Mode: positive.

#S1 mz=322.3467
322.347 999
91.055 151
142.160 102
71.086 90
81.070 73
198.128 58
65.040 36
The ion is C22H44N+. RT 6.3 min.
Ranked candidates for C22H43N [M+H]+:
  N,N-bis(2-ethylhexyl)cyclohex-2-en-1-amine, CCCCC(CC)CN(CC(CC)CCCC)C1C=CCCC1: 11%
  CCCCCCC(C)CC(N)C1CC2C(C)CC(C(C)C)C2C1: 9%
  CCCC(N)C1CC2C(C)CC(C(CCC)CC(C)CC)C2C1: 8%
  6-dodecyl-1,3,3-trimethyl-6-azabicyclo[3.2.1]octane, CCCCCCCCCCCCN1CC2(C)CC1CC(C)(C)C2: 4%
  something else: 68%
Assigned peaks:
  322.347 C22H44N+ (precursor)
  142.160 C9H20N+ (C13H24 lost)
  81.070 C6H9+
  71.086 C5H11+
  65.040 C5H5+

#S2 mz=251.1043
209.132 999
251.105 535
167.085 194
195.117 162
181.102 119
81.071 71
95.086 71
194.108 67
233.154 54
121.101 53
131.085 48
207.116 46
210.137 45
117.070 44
Small ions: 121.101 C9H13+, 95.086 C7H11+, 81.071 C6H9+. RT 5.8 min.

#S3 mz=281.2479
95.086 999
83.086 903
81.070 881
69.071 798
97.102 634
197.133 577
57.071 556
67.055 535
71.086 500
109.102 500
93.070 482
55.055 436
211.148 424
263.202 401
Tentative composition C18H33O2+. Another ion of the same compound would help confirm this. RT 5.9 min.
Assigned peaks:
  109.102 C8H13+ (C10H20O2 lost)
  97.102 C7H13+ (C11H20O2 lost)
  95.086 C7H11+ (C11H22O2 lost)
  93.070 C7H9+ (C11H24O2 lost)
  83.086 C6H11+ (C12H22O2 lost)
  81.070 C6H9+
  71.086 C5H11+
  69.071 C5H9+
  67.055 C5H7+
  57.071 C4H9+
  55.055 C4H7+

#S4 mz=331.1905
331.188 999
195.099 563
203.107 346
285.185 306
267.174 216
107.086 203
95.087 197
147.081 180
The ion is C20H27O4+. RT 7.5 min.
Assigned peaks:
  331.188 C20H27O4+ (precursor)
  285.185 C19H25O2+ (CH2O2 lost)
  267.174 C19H23O+ (CH2O2 + H2O lost)
  203.107 C13H15O2+ (C7H12O2 lost)
  147.081 C10H11O+ (C10H16O3 lost)
  107.086 C8H11+
  95.087 C7H11+

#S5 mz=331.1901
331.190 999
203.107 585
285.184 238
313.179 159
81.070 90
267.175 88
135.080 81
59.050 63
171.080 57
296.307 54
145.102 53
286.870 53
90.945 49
[M+H]+ of C20H26O4; best candidate, uncertain: 15-Hydroxy-7-oxodehydroabietic acid, CC(C)(O)c1ccc2c(c1)C(=O)CC1C(C)(C(=O)O)CCCC21C. RT 6.9 min.
Ranked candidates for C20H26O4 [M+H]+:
  15-Hydroxy-7-oxodehydroabietic acid, CC(C)(O)c1ccc2c(c1)C(=O)CC1C(C)(C(=O)O)CCCC21C: 70%
  CC(C)c1cc2c(cc1O)C(=O)CC1C(C)(C(=O)O)CCCC21C: 5%
  CC(C(=O)O)c1ccc2c(c1)CCC1C(C)(C(=O)O)CCCC21C: 3%
  something else: 22%
Assigned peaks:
  331.190 C20H27O4+ (precursor)
  267.175 C19H23O+ (CH2O2 + H2O lost)
  203.107 C13H15O2+ (C7H12O2 lost)
  171.080 C12H11O+ (C8H16O3 lost)
  145.102 C11H13+ (C9H14O4 lost)
  135.080 C9H11O+ (C11H16O3 lost)
  81.070 C6H9+
  59.050 C3H7O+

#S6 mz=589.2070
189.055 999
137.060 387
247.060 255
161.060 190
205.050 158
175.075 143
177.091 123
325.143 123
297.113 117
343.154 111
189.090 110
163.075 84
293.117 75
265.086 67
Unassigned. RT 5.6 min.

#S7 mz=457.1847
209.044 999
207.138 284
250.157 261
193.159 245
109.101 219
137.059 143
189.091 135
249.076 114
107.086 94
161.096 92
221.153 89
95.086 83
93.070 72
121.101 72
Tentative formulas, best first: C25H29O8+ (score 0.34, explains 90%). Small ions: 121.101 C9H13+, 109.101 C8H13+, 107.086 C8H11+, 95.086 C7H11+, 93.070 C7H9+. RT 5.5 min.

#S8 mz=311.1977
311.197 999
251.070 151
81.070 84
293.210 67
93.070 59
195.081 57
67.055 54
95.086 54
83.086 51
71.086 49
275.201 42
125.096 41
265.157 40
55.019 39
The ion is C19H28NaO2+. Another ion of the same compound would help confirm this. RT 5.6 min.
Assigned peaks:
  311.197 C19H28NaO2+ (precursor)
  275.201 C18H27O2+ (CHNa lost)
  265.157 C17H22NaO+ (C2H6O lost)
  125.096 C8H13O+ (C11H15NaO lost)
  95.086 C7H11+
  93.070 C7H9+
  83.086 C6H11+
  81.070 C6H9+
  71.086 C5H11+
  67.055 C5H7+
  55.019 C3H3O+

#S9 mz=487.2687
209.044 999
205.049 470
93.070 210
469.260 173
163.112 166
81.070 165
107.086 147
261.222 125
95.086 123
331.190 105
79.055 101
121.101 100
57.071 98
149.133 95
Tentative composition C28H39O7+. RT 7.1 min.
Assigned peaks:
  469.260 C28H37O6+ (H2O lost)
  331.190 C20H27O4+ (C8H12O3 lost)
  261.222 C18H29O+
  209.044 C10H9O5+
  205.049 C11H9O4+
  163.112 C11H15O+
  149.133 C11H17+
  121.101 C9H13+
  107.086 C8H11+
  95.086 C7H11+
  93.070 C7H9+
  81.070 C6H9+
  79.055 C6H7+
  57.071 C4H9+

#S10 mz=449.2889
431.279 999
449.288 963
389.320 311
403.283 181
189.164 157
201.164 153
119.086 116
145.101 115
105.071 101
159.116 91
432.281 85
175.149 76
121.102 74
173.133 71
Losses from the precursor: H2O to 431.279. Small ions: 173.133 C13H17+, 145.101 C11H13+, 119.086 C9H11+, 105.071 C8H9+. RT 6.5 min.

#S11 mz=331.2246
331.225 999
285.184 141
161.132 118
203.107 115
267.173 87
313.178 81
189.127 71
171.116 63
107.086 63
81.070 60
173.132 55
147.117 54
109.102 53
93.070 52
Tentative composition C19H32NaO3+. Another ion of the same compound would help confirm this. RT 6.7 min.
Assigned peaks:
  331.225 C19H32NaO3+ (precursor)
  189.127 C13H17O+ (C6H15NaO2 lost)
  173.132 C13H17+ (C6H15NaO3 lost)
  171.116 C13H15+ (C6H17NaO3 lost)
  161.132 C12H17+ (C7H15NaO3 lost)
  147.117 C11H15+ (C8H17NaO3 lost)
  109.102 C8H13+
  107.086 C8H11+
  93.070 C7H9+
  81.070 C6H9+

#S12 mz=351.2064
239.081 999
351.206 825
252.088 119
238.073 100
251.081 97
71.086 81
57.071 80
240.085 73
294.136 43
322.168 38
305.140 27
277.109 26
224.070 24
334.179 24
[M+H]+ of C22H26N2O2; probably 1,4-Bis(butylamino)anthracene-9,10-dione, CCCCNc1ccc(NCCCC)c2c1C(=O)c1ccccc1C2=O or a near isomer. RT 7.8 min.
Ranked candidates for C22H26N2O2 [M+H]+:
  1,4-Bis(butylamino)anthracene-9,10-dione, CCCCNc1ccc(NCCCC)c2c1C(=O)c1ccccc1C2=O: 17%
  1-amino-4-(octylamino)anthracene-9,10-dione, CCCCCCCCNc1ccc(N)c2c1C(=O)c1ccccc1C2=O: 16%
  something else: 67%
Assigned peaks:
  351.206 C22H27N2O2+ (precursor)
  239.081 C14H11N2O2+ (C8H16 lost)
  238.073 C14H10N2O2+•
  71.086 C5H11+
  57.071 C4H9+

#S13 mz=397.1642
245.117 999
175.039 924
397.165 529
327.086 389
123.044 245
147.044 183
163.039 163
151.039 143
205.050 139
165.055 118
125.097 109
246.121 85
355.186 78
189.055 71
Tentative composition C23H25O6+. RT 4.6 min.
Assigned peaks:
  397.165 C23H25O6+ (precursor)
  245.117 C15H17O3+ (C8H8O3 lost)
  205.050 C11H9O4+ (C12H16O2 lost)
  189.055 C11H9O3+
  175.039 C10H7O3+
  165.055 C9H9O3+
  163.039 C9H7O3+
  151.039 C8H7O3+
  147.044 C9H7O2+
  125.097 C8H13O+
  123.044 C7H7O2+

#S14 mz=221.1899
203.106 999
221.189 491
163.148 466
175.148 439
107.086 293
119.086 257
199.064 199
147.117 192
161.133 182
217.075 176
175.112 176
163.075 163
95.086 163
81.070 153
The ion is C15H25O+. RT 4.2 min.
Ranked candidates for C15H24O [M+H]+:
  b-Caryophyllene oxide, C=C1CCC2OC2(C)CCC2C1CC2(C)C: 10%
  Nootkatol, C=C(C)C1CCC2=CC(O)CC(C)C2(C)C1: 5%
  something else: 85%
Assigned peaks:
  221.189 C15H25O+ (precursor)
  175.148 C13H19+ (C2H6O lost)
  163.148 C12H19+ (C3H6O lost)
  161.133 C12H17+ (C3H8O lost)
  147.117 C11H15+ (C4H10O lost)
  119.086 C9H11+ (C6H14O lost)
  107.086 C8H11+ (C7H14O lost)
  95.086 C7H11+ (C8H14O lost)
  81.070 C6H9+ (C9H16O lost)

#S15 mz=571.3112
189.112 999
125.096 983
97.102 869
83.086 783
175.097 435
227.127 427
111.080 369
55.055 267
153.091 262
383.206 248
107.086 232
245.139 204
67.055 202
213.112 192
Ion C29H47O11+, likely [M+H]+ of C29H46O11; structure open. RT 5.4 min.
Assigned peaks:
  383.206 C20H31O7+ (C9H16O4 lost)
  245.139 C12H21O5+
  213.112 C11H17O4+
  189.112 C9H17O4+
  175.097 C8H15O4+
  153.091 C9H13O2+
  125.096 C8H13O+
  111.080 C7H11O+
  107.086 C8H11+
  97.102 C7H13+
  83.086 C6H11+
  67.055 C5H7+
  55.055 C4H7+

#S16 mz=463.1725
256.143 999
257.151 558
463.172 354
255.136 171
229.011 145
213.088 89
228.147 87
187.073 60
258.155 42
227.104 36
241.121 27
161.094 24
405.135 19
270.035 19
Tentative composition C25H28NaO7+. RT 6.0 min.
Assigned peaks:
  463.172 C25H28NaO7+ (precursor)
  256.143 C15H21NaO2+•
  255.136 C15H20NaO2+
  229.011 C10H6NaO5+
  213.088 C12H14NaO2+
  187.073 C10H12NaO2+

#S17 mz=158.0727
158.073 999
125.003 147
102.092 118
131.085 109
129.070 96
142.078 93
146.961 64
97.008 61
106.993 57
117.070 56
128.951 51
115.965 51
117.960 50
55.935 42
Small ions: 129.070 C10H9+, 117.070 C9H9+. RT 4.9 min.

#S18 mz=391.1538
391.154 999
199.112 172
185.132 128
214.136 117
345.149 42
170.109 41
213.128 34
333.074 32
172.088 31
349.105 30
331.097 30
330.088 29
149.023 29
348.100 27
Tentative composition C24H23O5+. RT 5.8 min.
Assigned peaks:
  391.154 C24H23O5+ (precursor)
  348.100 C21H16O5+•
  345.149 C23H21O3+ (CH2O2 lost)
  331.097 C21H15O4+ (C3H8O lost)
  214.136 C15H18O+•
  213.128 C15H17O+ (C9H6O4 lost)
  199.112 C14H15O+ (C10H8O4 lost)
  185.132 C14H17+
  172.088 C12H12O+•
  170.109 C13H14+•
  149.023 C8H5O3+

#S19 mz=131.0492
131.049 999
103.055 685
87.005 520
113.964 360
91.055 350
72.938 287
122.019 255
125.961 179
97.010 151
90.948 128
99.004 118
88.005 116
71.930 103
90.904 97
The ion is C9H7O+. RT 5.2 min.

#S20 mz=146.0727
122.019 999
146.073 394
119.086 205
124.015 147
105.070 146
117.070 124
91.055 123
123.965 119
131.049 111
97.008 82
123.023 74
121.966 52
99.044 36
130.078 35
Small ions: 117.070 C9H9+, 105.070 C8H9+, 91.055 C7H7+. RT 5.2 min.

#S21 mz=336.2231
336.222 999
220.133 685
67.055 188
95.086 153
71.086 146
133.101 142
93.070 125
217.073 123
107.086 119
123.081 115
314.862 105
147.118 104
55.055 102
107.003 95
Small ions: 133.101 C10H13+, 123.081 C8H11O+, 107.086 C8H11+, 95.086 C7H11+, 93.070 C7H9+. RT 6.2 min.

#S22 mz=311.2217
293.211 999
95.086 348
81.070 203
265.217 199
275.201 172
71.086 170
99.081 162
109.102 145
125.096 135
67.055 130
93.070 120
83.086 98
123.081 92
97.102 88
The ion is C18H31O4+. RT 5.9 min.
Assigned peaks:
  275.201 C18H27O2+ (2 H2O lost)
  265.217 C17H29O2+ (CH2O2 lost)
  125.096 C8H13O+ (C10H18O3 lost)
  123.081 C8H11O+ (C10H20O3 lost)
  109.102 C8H13+
  99.081 C6H11O+
  97.102 C7H13+
  95.086 C7H11+
  93.070 C7H9+
  83.086 C6H11+
  81.070 C6H9+
  71.086 C5H11+
  67.055 C5H7+

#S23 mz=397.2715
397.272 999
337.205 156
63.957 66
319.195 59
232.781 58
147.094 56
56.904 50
Tentative composition C24H38NaO3+. Another ion of the same compound would help confirm this. RT 6.7 min.

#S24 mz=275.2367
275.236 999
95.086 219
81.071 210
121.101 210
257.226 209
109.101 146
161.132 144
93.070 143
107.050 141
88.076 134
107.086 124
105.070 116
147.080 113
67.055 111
Losses from the precursor: H2O to 257.226. Small ions: 161.132 C12H17+, 121.101 C9H13+, 109.101 C8H13+, 107.086 C8H11+, 107.050 C7H7O+, 105.070 C8H9+, 95.086 C7H11+, 93.070 C7H9+, 81.071 C6H9+, 67.055 C5H7+. RT 7.4 min.

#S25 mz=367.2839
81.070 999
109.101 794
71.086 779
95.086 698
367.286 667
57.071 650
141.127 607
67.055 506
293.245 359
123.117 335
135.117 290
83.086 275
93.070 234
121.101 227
Ion C22H39O4+, likely [M+H]+ of C22H38O4; structure open. Likely class: Fatty Acyls. RT 6.9 min.
Assigned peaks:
  367.286 C22H39O4+ (precursor)
  141.127 C9H17O+
  135.117 C10H15+
  123.117 C9H15+
  121.101 C9H13+
  109.101 C8H13+
  95.086 C7H11+
  93.070 C7H9+
  83.086 C6H11+
  81.070 C6H9+
  71.086 C5H11+
  67.055 C5H7+
  57.071 C4H9+

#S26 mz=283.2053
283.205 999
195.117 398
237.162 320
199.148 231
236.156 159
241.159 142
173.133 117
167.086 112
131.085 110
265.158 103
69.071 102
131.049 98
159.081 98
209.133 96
Tentative composition C20H27O+. RT 4.6 min.
Ranked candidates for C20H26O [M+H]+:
  3,4-didehydroretinal, CC(C=CC=C(C)C=CC1=C(C)C=CCC1(C)C)=CC=O: 25%
  something else: 75%
Assigned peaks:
  283.205 C20H27O+ (precursor)
  241.159 C17H21O+ (C3H6 lost)
  236.156 C18H20+•
  209.133 C16H17+ (C4H10O lost)
  199.148 C15H19+ (C5H8O lost)
  195.117 C15H15+ (C5H12O lost)
  173.133 C13H17+ (C7H10O lost)
  167.086 C13H11+ (C7H16O lost)
  159.081 C11H11O+ (C9H16 lost)
  131.049 C9H7O+ (C11H20 lost)
  69.071 C5H9+

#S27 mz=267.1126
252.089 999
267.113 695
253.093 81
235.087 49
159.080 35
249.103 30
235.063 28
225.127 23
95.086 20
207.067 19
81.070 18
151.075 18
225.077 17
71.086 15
[M+H]+ of C16H14N2O2; best candidate, uncertain: 1,4-bis(methylamino)anthracene-9,10-dione, CNc1ccc(NC)c2c1C(=O)c1ccccc1C2=O. RT 5.7 min.
Ranked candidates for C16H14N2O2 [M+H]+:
  1,4-bis(methylamino)anthracene-9,10-dione, CNc1ccc(NC)c2c1C(=O)c1ccccc1C2=O: 62%
  something else: 38%
Assigned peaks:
  267.113 C16H15N2O2+ (precursor)
  252.089 C15H12N2O2+•
  235.087 C15H11N2O+ (CH4O lost)

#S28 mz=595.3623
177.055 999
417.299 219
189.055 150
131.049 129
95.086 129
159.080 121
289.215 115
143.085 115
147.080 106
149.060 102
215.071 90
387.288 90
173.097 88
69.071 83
Tentative composition C36H51O7+. RT 7.0 min.
Assigned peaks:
  215.071 C13H11O3+
  189.055 C11H9O3+
  177.055 C10H9O3+
  173.097 C12H13O+
  159.080 C11H11O+
  149.060 C9H9O2+
  147.080 C10H11O+
  143.085 C11H11+
  131.049 C9H7O+
  95.086 C7H11+
  69.071 C5H9+

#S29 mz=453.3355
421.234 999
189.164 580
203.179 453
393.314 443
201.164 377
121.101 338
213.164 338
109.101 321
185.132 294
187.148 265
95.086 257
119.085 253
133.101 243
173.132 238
Tentative composition C30H45O3+. RT 7.4 min.
Assigned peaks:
  213.164 C16H21+
  203.179 C15H23+
  201.164 C15H21+
  189.164 C14H21+
  187.148 C14H19+
  185.132 C14H17+
  173.132 C13H17+
  133.101 C10H13+
  121.101 C9H13+
  119.085 C9H11+
  109.101 C8H13+
  95.086 C7H11+

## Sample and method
Mass spectrometer: Q Exactive
Run type: blank
Method: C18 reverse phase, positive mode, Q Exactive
Title: ONR Primary - Stool and Plasma
Tags: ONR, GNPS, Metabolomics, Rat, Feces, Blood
